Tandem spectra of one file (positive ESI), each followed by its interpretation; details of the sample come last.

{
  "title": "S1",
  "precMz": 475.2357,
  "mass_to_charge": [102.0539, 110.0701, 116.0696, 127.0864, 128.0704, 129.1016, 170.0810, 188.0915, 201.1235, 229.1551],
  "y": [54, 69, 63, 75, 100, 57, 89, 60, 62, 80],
  "label": ["C4H8NO2+", "C5H8N3+", "C5H10NO2+", "C6H11N2O+", "C6H10NO2+", "C6H13N2O+", "C8H12NO3+", "C8H14NO4+", "C9H17N2O3+", ""]
}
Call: C20H35N4O9+; most likely C20H34N4O9 as [M+H]+. No structure assigned. Likely class: Polypeptides. This scan alone may not settle the call. tR 213 s.

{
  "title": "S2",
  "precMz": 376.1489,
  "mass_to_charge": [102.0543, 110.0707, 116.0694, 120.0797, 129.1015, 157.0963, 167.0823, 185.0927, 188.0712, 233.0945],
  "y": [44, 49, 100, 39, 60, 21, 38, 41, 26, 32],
  "label": ["C4H8NO2+", "C5H8N3+", "C5H10NO2+", "", "C6H13N2O+", "C7H13N2O2+", "", "C8H13N2O3+", "", "C9H17N2O3S+"]
}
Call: C15H26N3O6S+; most likely C15H25N3O6S as [M+H]+. No structure assigned. This scan alone may not settle the call. tR 214 s.
Ranked candidates for C15H25N3O6S [M+H]+: 0.31 Glu-Met-Pro, CSCCC(NC(=O)C(N)CCC(=O)O)C(=O)N1CCCC1C(=O)O | 0.69 something else

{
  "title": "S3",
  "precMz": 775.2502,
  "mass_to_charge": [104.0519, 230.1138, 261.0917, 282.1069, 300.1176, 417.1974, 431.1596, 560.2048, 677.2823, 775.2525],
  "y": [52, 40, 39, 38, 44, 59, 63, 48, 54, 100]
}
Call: Not annotated. tR 211 s.

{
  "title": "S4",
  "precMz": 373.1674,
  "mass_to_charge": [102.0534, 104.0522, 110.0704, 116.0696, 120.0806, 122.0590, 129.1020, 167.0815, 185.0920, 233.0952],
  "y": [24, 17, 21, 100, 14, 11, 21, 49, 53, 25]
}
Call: Ranked ion formulas (unconfirmed): C19H25N4O2S+ (score 0.20, explains 100%). Small ions: 116.0696 C5H10NO2+, 102.0534 C4H8NO2+. tR 208 s.

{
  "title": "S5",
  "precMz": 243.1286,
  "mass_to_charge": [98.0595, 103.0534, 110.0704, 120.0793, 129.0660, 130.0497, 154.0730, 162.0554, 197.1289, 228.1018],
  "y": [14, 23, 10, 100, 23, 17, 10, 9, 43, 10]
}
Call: Unknown. tR 206 s.

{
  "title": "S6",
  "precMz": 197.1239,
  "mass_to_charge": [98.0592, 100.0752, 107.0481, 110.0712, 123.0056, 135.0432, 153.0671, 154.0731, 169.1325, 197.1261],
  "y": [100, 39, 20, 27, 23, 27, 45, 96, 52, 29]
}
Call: Unassigned. tR 208 s.

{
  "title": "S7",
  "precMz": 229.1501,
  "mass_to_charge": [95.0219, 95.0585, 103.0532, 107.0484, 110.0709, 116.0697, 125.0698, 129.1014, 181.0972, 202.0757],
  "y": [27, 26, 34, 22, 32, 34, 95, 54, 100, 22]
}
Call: Not annotated. tR 213 s.

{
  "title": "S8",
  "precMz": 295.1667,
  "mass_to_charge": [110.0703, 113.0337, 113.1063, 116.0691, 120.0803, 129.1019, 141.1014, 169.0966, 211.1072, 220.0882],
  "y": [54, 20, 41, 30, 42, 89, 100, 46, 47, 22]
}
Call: Small ions: 116.0691 C5H10NO2+, 113.1063 C6H13N2+. tR 207 s.

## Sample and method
Organism or sample type: Photorhabdus or Xenorhabdus
MS platform: impact
Preparation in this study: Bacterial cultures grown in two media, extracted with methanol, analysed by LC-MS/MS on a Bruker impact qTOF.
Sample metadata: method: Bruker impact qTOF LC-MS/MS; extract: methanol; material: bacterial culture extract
Dataset: PhotoXeno Thai screen
MassIVE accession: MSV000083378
